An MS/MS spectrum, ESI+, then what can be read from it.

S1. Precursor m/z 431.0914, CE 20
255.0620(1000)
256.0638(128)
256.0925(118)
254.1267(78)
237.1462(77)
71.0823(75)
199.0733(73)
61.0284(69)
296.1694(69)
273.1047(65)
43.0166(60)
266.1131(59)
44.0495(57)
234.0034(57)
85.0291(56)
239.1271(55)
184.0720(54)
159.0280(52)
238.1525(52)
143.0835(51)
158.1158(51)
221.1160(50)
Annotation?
Tentative composition C21H19O10+. (p = 0.53). RT = 467 s.
Annotated peaks: 255.0620 C15H11O4+ (C6H8O6 lost); 199.0733 C13H11O2+; 159.0280 C6H7O5+; 143.0835 C11H11+; 85.0291 C4H5O2+; 61.0284 C2H5O2+; 43.0166 C2H3O+

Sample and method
Species: Homo sapiens
Mass spectrometer: Bruker TIMS tof MS
Study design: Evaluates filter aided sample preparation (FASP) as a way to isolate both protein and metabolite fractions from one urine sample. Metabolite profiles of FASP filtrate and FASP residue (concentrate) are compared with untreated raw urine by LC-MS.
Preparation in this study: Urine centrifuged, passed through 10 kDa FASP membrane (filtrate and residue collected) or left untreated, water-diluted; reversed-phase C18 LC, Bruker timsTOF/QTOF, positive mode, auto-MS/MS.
Extract: FASP filtrate
Material: urine
Run details: factor: Metabolite peak Area; sample source: Urine
Title: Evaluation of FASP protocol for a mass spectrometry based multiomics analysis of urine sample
